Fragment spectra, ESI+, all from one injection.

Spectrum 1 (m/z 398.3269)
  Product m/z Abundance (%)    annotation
     119.0852            30      C9H11+
     120.0876            13
     133.0638            44      C9H9O+
     135.0799            78     C9H11O+
     136.0825            28
     149.0951            14    C10H13O+
     157.0990            14
     171.1155            13     C13H15+
     199.1114            18 C14H15O+ loss of C9H29NO3
     207.1000            79 C12H15O3+ loss of C11H29NO
     208.1032            22
     263.1270            64
     264.1289            17
     398.3244           100 C23H44NO4+ (precursor)
Best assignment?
Best ion formula, uncertain: C23H44NO4+. Elutes at 1.2 min.

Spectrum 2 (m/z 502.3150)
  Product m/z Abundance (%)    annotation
      88.1130            22     C5H14N+
     119.0854            34      C9H11+
     135.0802            10     C9H11O+
     161.1316            20     C12H17+
     263.1289            11   C15H19O4+
     281.1373            11   C15H21O5+
     397.2042            13
     415.2122            80 C24H31O6+ loss of C5H13N
     437.1943            53
     453.1677            61
     457.2580            16 C27H37O6+ loss of C2H7N
     460.2694           100 C26H38NO6+ loss of C3H6
     473.2651            70
     502.3167            62 C29H44NO6+ (precursor)
Which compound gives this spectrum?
Best ion formula, uncertain: C29H44NO6+. Elutes at 1.0 min.

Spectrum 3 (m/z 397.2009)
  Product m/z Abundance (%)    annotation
     107.0864             7      C8H11+
     119.0852            46      C9H11+
     129.0540             8     C6H9O3+
     133.0647            39      C9H9O+
     133.1000             7     C10H13+
     135.0799           100     C9H11O+
     145.0995             8
     149.0953            10    C10H13O+
     157.1002             8     C12H13+
     161.0961             5    C11H13O+
     199.1118             9 C14H15O+ loss of C10H14O4
     207.1004            42 C12H15O3+ loss of C12H14O2
     263.1272            30 C15H19O4+ loss of C9H10O
     397.1997            89 C24H29O5+ (precursor)
Identity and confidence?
Best ion formula, uncertain: C24H29O5+. Elutes at 1.2 min.
Chance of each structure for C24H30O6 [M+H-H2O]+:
- Dimethyldibenzylidene sorbitol, Cc1ccc(C2OC3COC(c4ccc(C)c(C)c4)OC3C(C(O)CO)O2)cc1C (0.10)
- Cc1cc(C)cc(C2OC3COC(c4cc(C)cc(C)c4)OC3C(C(O)CO)O2)c1 (0.03)
- not listed (0.87)

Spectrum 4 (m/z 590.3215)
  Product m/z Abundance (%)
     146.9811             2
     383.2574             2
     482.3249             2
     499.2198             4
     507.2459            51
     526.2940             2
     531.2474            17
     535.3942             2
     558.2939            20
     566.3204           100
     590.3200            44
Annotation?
Best ion formula, uncertain: C30H50NNaO7P+. This ion alone may not settle the call. Elutes at 1.3 min.

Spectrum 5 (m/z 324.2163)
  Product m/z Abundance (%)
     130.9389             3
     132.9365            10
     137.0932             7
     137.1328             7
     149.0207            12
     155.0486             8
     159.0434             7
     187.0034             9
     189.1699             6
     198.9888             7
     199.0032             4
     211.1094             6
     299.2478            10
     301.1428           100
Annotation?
Best ion formula, uncertain: C18H30NO4+. This scan alone may not settle the call. Much of the strong signal is not assigned to this ion. Elutes at 1.2 min.

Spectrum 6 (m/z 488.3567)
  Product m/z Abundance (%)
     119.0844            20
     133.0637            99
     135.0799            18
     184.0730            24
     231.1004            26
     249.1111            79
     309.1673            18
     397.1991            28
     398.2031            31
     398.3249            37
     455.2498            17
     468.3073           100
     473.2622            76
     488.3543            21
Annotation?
Candidate ion formulas, none certain: C26H50NO7+ 0.42. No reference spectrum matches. Elutes at 1.2 min.

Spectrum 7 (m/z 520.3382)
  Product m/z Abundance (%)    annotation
     124.9998             3
     184.0732           100  C5H15NO4P+
     301.1395             4  C11H26O7P+
     419.1810             9
     500.3112             3
     502.3284             4
     518.3207            30
     520.3386            98 C26H51NO7P+ (precursor)
What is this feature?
Tentatively the lipid LPC 18:2 (C26H50NO7P, [M+H]+). Elutes at 1.2 min.

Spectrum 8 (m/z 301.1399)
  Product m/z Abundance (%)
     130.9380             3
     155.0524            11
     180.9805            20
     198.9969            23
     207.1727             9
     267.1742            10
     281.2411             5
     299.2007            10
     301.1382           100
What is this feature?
Ion formula C16H22NaO4+; adduct and structure open. This scan alone may not settle the call. Elutes at 1.2 min.

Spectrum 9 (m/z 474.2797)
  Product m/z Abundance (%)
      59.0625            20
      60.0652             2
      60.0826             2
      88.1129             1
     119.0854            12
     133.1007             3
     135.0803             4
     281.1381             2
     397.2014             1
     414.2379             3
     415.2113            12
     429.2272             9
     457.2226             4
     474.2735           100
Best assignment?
By mass alone: 133.1007 C10H13+, 119.0854 C9H11+, 88.1129 C5H14N+. No confident formula. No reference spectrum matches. Elutes at 0.8 min.

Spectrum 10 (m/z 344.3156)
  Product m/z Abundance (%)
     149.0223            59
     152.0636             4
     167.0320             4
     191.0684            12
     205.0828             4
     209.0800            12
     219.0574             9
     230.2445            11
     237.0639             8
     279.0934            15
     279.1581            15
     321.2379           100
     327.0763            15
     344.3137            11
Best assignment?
Best ion formula, uncertain: C20H42NO3+. Much of the strong signal is not assigned to this ion. Elutes at 1.1 min.

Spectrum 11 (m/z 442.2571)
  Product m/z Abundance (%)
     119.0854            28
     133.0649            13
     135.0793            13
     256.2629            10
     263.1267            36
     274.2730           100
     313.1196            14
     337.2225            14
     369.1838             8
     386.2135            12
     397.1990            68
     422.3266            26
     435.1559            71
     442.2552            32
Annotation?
Neutral losses: C2H7N to 397.1990. By mass alone: 119.0854 C9H11+. No confident formula. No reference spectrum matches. Elutes at 1.1 min.

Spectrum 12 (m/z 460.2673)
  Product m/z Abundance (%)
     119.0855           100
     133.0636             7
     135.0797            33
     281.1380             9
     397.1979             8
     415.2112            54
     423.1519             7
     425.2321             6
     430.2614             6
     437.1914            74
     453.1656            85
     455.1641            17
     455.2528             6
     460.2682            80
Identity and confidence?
Neutral losses: C2H7N to 415.2112. By mass alone: 119.0855 C9H11+. No confident formula. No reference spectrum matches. Elutes at 1.0 min.

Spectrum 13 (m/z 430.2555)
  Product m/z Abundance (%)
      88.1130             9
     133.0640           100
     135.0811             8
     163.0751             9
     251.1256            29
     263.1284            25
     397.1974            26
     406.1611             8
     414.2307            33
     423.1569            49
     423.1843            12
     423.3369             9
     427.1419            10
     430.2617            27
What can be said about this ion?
By mass alone: 135.0811 C9H11O+, 88.1130 C5H14N+. No confident formula. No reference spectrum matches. Elutes at 1.0 min.

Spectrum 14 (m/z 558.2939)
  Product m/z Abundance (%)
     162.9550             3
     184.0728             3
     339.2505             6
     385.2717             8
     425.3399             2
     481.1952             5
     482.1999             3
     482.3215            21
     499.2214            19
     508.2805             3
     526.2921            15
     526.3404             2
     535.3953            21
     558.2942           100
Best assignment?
Neutral losses: C3H9N to 499.2214. No confident formula. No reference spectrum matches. Elutes at 1.3 min.

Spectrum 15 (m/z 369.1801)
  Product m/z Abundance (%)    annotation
      55.0571             4
      83.0494            11      C5H7O+
     119.0828             3
     128.0632             9
     129.0694             4
     133.0647            14      C9H9O+
     145.1016             3
     147.1183             4
     173.0956             6 C12H13O+ loss of C9H12N2O3
     175.0150            14
     257.0550             9 C13H9N2O4+ loss of C8H16
     313.1192           100 C17H17N2O4+ loss of C4H8
     313.1474             4
     369.1820            56 C21H25N2O4+ (precursor)
Identity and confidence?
Best ion formula, uncertain: C21H25N2O4+. Elutes at 0.9 min.

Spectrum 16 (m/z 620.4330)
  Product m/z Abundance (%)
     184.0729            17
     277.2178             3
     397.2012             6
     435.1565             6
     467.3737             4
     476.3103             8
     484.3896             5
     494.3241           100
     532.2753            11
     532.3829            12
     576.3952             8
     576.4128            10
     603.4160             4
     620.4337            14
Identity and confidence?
Best ion formula, uncertain: C32H62NO10+. This scan alone may not settle the call. Much of the strong signal is not assigned to this ion. Elutes at 1.2 min.

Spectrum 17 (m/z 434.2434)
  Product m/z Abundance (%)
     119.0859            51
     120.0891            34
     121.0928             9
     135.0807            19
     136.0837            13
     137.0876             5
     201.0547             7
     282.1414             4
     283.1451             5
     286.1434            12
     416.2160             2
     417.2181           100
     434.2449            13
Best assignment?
Neutral losses: NH3 to 417.2181. Candidate ion formulas, none certain: C26H32N3O3+ 0.88. Top candidate: [M+H]+ of C26H31N3O3. Under C26H32N3O3+: peaks explained: 417.2181 C26H29N2O3+, 286.1434 C17H20NO3+, 283.1451 C17H19N2O2+, 201.0547 C12H9O3+, 135.0807 C9H11O+, 119.0859 C9H11+. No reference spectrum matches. Elutes at 0.6 min.

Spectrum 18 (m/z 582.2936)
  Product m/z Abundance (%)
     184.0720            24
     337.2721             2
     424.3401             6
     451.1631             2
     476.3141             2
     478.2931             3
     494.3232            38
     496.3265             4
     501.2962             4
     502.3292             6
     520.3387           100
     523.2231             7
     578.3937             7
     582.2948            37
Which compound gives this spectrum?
Best ion formula, uncertain: C28H50KNO7P+. This ion alone may not settle the call. Much of the strong signal is not assigned to this ion. Elutes at 1.3 min.

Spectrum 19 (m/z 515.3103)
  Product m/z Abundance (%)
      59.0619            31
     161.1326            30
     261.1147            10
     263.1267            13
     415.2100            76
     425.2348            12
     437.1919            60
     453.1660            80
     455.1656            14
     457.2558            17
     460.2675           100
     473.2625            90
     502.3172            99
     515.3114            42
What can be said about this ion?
Neutral losses: C3H6 to 473.2625. By mass alone: 161.1326 C12H17+. No confident formula. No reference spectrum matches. Elutes at 1.0 min.

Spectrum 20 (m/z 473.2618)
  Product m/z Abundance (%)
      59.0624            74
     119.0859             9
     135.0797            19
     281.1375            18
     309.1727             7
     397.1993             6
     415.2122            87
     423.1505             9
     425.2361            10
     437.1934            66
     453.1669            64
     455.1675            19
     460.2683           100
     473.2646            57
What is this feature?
Best ion formula, uncertain: C22H43NaO7P+. This ion alone may not settle the call. Much of the strong signal is not assigned to this ion. Elutes at 1.0 min.

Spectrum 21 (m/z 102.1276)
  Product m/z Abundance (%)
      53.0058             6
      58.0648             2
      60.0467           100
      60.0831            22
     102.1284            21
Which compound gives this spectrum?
Best ion formula, uncertain: C6H16N+. Much of the strong signal is not assigned to this ion. Elutes at 1.2 min.

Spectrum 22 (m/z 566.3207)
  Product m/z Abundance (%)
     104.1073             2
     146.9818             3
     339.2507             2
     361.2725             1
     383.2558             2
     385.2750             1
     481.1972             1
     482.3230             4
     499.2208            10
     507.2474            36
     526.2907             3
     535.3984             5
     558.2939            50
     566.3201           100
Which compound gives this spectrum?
Ion formula C28H50NNaO7P+; adduct and structure open. Elutes at 1.3 min.

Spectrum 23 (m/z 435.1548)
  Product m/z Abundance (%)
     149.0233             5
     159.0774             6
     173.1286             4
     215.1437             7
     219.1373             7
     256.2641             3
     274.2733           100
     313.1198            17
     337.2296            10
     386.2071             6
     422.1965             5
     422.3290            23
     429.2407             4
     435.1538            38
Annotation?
Best ion formula, uncertain: C22H28O7P+. Possibly formed in the source. Much of the strong signal is not assigned to this ion. Elutes at 1.1 min.

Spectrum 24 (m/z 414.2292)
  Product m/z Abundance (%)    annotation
      95.0512             4
     117.0700             3
     119.0850           100      C9H11+
     129.0535             7     C6H9O3+
     133.0660             6
     135.0790            21     C9H11O+
     163.0749             8   C10H11O2+
     263.1267            20 C15H19O4+ loss of C9H13NO
     263.2339             3
     299.2305             3
     299.2575             6
     343.2277             7 C22H31O3+ loss of C2HNO2
     397.2032            13 C24H29O5+ loss of NH3
     414.2285             9 C24H32NO5+ (precursor)
Identity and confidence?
Ion C24H32NO5+, likely [M+NH4]+ of C24H28O5; structure open. Elutes at 1.0 min.

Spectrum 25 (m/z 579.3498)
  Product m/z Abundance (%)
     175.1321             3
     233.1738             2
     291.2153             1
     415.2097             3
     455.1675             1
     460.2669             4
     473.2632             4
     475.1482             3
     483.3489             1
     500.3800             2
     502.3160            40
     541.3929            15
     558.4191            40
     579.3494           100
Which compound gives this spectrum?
Best ion formula, uncertain: C27H56KO10+. This ion alone may not settle the call. Elutes at 0.6 min.

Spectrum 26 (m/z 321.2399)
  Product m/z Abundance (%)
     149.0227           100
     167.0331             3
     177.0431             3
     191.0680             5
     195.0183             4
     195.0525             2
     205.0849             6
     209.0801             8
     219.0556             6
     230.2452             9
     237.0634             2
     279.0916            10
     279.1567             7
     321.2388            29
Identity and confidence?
Best ion formula, uncertain: C18H34NaO3+. This ion alone may not settle the call. Elutes at 1.1 min.

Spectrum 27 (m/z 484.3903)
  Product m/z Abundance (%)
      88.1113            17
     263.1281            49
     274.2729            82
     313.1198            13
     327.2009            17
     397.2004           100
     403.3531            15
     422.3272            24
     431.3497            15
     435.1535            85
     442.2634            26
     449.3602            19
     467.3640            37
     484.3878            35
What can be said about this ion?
Neutral losses: NH3 to 467.3640. By mass alone: 88.1113 C5H14N+. No confident formula. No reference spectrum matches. Elutes at 1.1 min.

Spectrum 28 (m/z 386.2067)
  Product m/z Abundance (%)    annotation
      83.0500             3
     133.0645             6      C9H9O+
     145.1006             4
     173.0958             6    C12H13O+
     175.0152             5    C6H8O4P+
     219.1007             3
     227.0466             3
     257.0573            10 C11H14O5P+ loss of C8H19N
     313.1199           100 C15H22O5P+ loss of C4H11N
     314.1237             2
     369.1826            97 C19H30O5P+ loss of NH3
     370.1849             2
     370.2954            25
     386.2085            13 C19H33NO5P+ (precursor)
Annotation?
Best ion formula, uncertain: C19H33NO5P+. Elutes at 0.9 min.

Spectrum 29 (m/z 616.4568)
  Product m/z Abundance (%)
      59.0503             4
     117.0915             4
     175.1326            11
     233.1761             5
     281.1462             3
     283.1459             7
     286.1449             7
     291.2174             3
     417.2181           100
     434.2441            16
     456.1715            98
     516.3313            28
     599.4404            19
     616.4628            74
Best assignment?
Best ion formula, uncertain: C30H66NO11+. This scan alone may not settle the call. Elutes at 0.6 min.

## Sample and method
Run type: pooled QC
Dataset: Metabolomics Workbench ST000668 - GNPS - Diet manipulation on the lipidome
